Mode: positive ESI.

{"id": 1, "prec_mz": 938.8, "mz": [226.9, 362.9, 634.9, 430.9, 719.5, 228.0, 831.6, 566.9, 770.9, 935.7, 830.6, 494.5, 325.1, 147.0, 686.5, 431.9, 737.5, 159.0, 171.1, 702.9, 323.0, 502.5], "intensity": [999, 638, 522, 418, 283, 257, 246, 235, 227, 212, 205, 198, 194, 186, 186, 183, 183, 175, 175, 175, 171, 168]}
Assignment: Tentative composition C60H108NO6+. Retention 12.1 min.

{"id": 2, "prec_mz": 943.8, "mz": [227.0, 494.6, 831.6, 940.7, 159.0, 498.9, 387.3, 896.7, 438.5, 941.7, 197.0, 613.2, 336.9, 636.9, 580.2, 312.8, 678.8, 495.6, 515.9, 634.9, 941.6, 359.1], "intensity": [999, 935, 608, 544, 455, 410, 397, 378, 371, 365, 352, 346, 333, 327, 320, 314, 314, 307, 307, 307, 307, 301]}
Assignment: Tentative composition C60H104NaO6+. Another ion of the same compound would help confirm this. Retention 11.6 min.

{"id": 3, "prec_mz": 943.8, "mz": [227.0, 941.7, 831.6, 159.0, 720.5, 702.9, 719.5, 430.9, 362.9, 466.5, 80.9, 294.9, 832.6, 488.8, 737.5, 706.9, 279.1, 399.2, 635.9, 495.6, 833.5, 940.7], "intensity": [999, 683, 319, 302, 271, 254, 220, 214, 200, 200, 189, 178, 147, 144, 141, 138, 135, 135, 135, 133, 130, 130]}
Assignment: Tentative composition C60H104NaO6+. Another ion of the same compound would help confirm this. Retention 12.1 min.

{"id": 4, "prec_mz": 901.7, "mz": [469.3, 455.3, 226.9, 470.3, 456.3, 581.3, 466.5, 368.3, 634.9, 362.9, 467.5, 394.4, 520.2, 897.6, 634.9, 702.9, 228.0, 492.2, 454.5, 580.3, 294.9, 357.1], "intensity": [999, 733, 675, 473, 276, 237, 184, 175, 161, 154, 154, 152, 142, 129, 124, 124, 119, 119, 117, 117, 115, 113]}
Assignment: Tentative composition C46H97N2O14+. Another ion of the same compound would help confirm this. Retention 11.1 min.

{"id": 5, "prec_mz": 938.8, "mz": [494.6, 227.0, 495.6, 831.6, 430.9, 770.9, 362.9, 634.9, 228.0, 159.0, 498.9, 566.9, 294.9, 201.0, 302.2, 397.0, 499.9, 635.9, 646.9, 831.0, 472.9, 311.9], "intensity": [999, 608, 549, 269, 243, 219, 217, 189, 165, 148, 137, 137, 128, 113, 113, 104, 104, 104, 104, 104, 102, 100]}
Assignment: Tentative composition C60H108NO6+. Retention 11.4 min.

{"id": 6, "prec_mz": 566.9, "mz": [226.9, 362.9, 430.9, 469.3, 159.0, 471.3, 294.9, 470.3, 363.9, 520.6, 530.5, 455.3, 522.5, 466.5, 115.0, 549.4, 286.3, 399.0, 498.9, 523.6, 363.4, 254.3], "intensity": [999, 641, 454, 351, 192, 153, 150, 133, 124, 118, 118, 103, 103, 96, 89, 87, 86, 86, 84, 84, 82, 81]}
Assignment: Likely inorganic or metal-containing ion. This scan alone may not settle the call. Retention 11.2 min.

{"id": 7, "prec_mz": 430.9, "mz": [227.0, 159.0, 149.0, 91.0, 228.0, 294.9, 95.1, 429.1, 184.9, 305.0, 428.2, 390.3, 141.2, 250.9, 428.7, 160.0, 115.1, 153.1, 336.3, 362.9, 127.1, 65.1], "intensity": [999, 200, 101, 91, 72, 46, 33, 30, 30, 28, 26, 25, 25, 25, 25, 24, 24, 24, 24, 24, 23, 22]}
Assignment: Likely inorganic or metal-containing ion. Retention 11.3 min.

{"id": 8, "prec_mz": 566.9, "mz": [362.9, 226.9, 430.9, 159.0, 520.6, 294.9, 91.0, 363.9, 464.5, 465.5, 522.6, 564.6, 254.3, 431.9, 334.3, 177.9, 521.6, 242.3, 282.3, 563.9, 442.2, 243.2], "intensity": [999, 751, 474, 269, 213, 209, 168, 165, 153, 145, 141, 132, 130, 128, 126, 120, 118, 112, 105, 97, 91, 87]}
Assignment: Likely inorganic or metal-containing ion. This scan alone may not settle the call. Retention 12.3 min.

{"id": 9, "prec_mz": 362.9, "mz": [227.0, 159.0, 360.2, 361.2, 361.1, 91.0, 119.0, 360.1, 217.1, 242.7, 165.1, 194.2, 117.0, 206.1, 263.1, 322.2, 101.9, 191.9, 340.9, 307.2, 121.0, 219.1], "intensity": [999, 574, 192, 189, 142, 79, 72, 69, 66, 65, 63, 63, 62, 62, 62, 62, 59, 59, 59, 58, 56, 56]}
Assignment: Likely inorganic or metal-containing ion. Retention 11.6 min.

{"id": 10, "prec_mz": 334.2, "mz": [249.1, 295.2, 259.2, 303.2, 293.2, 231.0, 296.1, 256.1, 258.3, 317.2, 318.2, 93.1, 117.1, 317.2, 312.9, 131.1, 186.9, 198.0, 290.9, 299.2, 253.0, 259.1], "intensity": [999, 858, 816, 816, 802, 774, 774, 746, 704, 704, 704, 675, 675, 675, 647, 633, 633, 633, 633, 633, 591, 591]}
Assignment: Tentative composition C20H32NO3+. Retention 3.9 min.

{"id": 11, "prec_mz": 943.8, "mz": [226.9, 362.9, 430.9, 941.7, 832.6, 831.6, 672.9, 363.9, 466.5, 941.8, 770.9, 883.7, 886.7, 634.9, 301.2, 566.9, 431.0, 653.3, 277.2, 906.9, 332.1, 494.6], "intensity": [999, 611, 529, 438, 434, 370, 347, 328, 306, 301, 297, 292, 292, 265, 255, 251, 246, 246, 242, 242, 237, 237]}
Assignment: Tentative composition C60H104NaO6+. Another ion of the same compound would help confirm this. Retention 12.1 min.

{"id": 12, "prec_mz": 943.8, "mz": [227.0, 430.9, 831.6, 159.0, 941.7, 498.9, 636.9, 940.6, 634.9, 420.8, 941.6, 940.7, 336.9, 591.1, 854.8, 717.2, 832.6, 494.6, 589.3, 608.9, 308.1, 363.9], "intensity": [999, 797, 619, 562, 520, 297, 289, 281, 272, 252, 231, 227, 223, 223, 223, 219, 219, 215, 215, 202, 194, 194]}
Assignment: Tentative composition C60H104NaO6+. Another ion of the same compound would help confirm this. Retention 11.6 min.

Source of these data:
Organism or sample type: Cyanobacteria
Mass spectrometer: maXis
Study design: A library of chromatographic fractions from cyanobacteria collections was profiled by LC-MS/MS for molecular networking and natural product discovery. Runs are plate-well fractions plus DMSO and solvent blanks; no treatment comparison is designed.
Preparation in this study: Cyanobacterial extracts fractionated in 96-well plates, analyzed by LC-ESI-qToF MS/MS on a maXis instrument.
Sample metadata: method: LC-ESI-qToF MS/MS, maXis
Study: Cyanobacteria
